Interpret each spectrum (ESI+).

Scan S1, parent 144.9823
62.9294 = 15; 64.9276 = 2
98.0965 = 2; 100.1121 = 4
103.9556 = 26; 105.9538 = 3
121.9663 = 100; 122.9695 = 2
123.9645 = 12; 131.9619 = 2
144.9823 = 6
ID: Reads as inorganic or metal-containing ion. Retention 6.9 min.

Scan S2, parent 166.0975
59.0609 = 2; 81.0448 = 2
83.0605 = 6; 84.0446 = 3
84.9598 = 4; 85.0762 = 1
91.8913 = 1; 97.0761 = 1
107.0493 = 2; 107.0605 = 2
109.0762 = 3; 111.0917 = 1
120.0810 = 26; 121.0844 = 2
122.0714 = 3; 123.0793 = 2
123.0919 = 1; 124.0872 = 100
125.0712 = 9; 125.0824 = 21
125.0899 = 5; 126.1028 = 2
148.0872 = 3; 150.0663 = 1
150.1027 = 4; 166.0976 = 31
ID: Ion C8H12N3O+, likely [M+H]+ of C8H11N3O; structure open. Retention 7.0 min.
Peaks:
  166.0976: precursor
  125.0712: C6H9N2O+ (C2H3N lost)
  124.0872: C6H10N3+ (C2H2O lost)
  83.0605: C4H7N2+ (C4H5NO lost)
Chance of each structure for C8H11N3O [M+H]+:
  N-(2,5-dimethylpyrimidin-4-yl)acetamide, CC(=O)Nc1nc(C)ncc1C (in silico) (9%)
  CC(=O)Nc1cnc(C)nc1C (in silico) (4%)
  CC(=O)Nc1nc(C)cnc1C (in silico) (4%)
  none of these (83%)

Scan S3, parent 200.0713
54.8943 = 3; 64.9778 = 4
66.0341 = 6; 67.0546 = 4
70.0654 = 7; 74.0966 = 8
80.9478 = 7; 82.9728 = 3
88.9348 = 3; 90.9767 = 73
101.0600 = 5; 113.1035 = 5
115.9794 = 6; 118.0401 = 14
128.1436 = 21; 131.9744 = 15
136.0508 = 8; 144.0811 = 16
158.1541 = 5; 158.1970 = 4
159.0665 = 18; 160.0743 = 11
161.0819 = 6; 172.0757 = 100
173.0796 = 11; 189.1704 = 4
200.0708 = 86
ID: Losses from the precursor: CO to 172.0757. Small ions: 144.0811 C10H10N+, 66.0341 C4H4N+. Retention 7.1 min.

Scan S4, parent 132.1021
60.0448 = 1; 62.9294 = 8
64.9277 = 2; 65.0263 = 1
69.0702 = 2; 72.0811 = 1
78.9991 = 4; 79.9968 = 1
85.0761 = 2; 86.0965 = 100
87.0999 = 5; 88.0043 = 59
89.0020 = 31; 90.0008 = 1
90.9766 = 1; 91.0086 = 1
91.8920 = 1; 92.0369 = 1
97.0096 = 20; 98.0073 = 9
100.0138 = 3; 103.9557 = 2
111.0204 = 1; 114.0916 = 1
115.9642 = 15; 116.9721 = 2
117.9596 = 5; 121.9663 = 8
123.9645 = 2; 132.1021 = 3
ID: Ion C6H14NO2+, likely [M+H]+ of C6H13NO2; structure open. Some main peaks are unassigned, so the spectrum may be mixed. Retention 7.0 min.

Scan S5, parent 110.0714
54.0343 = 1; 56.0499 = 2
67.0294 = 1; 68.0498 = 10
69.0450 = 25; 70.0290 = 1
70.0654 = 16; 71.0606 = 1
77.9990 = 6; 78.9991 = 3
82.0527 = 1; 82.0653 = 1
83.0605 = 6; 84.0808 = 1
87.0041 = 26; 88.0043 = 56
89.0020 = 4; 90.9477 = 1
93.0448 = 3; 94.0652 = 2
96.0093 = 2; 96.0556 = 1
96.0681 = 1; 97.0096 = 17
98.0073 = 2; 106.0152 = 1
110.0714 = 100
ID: The ion is C5H8N3+. This scan alone may not settle the call. Retention 7.1 min.

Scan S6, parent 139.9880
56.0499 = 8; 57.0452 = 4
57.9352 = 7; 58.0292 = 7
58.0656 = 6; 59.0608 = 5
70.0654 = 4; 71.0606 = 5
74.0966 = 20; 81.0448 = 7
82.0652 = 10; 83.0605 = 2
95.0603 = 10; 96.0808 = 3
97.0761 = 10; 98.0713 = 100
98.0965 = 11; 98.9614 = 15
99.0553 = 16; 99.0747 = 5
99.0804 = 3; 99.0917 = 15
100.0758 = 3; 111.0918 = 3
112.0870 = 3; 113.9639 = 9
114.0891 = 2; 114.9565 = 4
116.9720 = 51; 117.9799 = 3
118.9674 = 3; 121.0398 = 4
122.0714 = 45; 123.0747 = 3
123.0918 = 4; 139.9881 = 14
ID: No confident match or formula. Retention 7.1 min.

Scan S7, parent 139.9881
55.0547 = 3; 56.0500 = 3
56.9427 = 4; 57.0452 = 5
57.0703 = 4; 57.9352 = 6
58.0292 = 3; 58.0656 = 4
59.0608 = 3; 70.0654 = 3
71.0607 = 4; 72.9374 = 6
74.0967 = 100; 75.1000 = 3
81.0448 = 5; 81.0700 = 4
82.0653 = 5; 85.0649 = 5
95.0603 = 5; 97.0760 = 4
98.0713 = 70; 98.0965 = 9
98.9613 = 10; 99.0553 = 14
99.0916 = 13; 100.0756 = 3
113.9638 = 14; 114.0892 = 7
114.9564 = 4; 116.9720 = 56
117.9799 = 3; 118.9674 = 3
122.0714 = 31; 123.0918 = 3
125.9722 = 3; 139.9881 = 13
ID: Unassigned. Retention 6.9 min.

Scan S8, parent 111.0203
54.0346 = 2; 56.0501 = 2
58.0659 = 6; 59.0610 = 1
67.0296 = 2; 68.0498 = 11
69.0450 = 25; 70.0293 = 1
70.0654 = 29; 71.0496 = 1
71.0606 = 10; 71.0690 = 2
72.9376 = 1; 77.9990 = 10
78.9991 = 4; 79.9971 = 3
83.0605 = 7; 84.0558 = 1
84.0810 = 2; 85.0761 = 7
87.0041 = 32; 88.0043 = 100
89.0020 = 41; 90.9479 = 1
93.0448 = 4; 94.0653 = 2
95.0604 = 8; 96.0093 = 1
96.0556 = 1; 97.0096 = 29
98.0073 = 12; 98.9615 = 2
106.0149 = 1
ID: Not annotated. Retention 7.0 min.

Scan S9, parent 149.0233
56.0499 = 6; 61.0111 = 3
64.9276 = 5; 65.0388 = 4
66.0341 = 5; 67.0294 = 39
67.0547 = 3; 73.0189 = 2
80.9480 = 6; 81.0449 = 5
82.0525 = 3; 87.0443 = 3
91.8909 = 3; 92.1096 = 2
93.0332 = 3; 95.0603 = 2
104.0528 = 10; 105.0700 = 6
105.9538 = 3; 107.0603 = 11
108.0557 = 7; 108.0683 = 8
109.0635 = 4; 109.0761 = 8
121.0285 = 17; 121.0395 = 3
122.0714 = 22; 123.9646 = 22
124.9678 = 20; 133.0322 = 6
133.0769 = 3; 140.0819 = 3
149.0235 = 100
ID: Tentative composition C8H5O3+. Retention 6.9 min.

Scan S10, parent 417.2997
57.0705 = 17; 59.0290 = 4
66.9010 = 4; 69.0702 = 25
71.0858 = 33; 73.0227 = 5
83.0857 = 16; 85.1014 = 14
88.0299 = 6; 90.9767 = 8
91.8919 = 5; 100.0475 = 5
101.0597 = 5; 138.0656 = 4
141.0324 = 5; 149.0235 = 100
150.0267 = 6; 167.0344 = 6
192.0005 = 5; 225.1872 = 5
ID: Tentative composition C26H41O4+. Retention 7.0 min.
Peaks:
  167.0344: C8H7O4+
  149.0235: C8H5O3+
  101.0597: C5H9O2+
  85.1014: C6H13+
  83.0857: C6H11+
  71.0858: C5H11+
  69.0702: C5H9+
  57.0705: C4H9+

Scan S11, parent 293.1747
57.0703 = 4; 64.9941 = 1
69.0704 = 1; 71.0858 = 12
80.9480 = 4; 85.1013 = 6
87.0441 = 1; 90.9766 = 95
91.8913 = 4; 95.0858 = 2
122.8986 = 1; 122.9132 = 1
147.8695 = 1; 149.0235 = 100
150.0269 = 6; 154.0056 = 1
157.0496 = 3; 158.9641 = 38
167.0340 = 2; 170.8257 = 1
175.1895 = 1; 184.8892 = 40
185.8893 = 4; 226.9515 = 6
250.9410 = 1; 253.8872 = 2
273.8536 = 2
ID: Ion C17H25O4+, likely [M+H]+ of C17H24O4; structure open. Some main peaks are unassigned, so the spectrum may be mixed. Retention 7.0 min.

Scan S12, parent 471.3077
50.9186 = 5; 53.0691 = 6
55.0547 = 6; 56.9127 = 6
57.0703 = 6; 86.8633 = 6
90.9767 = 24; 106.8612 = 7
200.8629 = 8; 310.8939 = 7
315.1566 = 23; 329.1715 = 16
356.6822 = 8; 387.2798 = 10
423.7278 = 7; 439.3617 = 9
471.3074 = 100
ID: Small ions: 57.0703 C4H9+, 55.0547 C4H7+. Retention 7.0 min.

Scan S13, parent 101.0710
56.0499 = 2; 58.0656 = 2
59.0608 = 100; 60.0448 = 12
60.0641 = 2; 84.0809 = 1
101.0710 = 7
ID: Ion C4H9N2O+, likely [M+H]+ of C4H8N2O; structure open. Likely class: Carboxylic acids and derivatives. Retention 7.1 min.
Peaks:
  101.0710: precursor
  60.0448: C2H6NO+ (C2H3N lost)
  59.0608: C2H7N2+ (C2H2O lost)
Chance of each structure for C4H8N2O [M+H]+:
  N-(1-aminoethylidene)acetamide, CC(=O)N=C(C)N (20%)
  N-(methyliminomethyl)acetamide, CN=CNC(C)=O (5%)
  none of these (75%)

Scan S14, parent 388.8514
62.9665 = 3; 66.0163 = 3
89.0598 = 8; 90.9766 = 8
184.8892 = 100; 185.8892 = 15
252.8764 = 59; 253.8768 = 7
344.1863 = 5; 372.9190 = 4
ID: Reads as inorganic or metal-containing ion. Retention 7.1 min.

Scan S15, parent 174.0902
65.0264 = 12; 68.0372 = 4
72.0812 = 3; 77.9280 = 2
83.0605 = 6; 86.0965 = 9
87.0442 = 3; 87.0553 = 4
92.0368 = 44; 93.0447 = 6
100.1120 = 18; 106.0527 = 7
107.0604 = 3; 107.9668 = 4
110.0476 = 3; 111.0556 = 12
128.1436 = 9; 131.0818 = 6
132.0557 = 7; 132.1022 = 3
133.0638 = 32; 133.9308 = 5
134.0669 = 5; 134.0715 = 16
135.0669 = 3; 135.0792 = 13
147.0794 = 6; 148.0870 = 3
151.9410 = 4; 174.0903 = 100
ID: Losses from the precursor: HCN to 147.0794. Small ions: 135.0669 C6H7N4+, 134.0715 C7H8N3+, 132.0557 C7H6N3+, 107.0604 C6H7N2+, 100.1120 C6H14N+, 86.0965 C5H12N+, 72.0812 C4H10N+. Often a marker: 86.0965 (leucine or isoleucine immonium); isomers are possible. Retention 7.1 min.

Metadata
Source: Homo sapiens
MS platform: Q Exactive
Preparation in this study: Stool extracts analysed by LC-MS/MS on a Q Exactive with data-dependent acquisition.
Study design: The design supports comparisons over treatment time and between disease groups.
Run details: time: week 6; material: feces; clinical group: inflammatory bowel disease
Dataset: Untargeted Metabolomics Samples UCSD
Tags: untargeted metabolomics, LCMS
Accession: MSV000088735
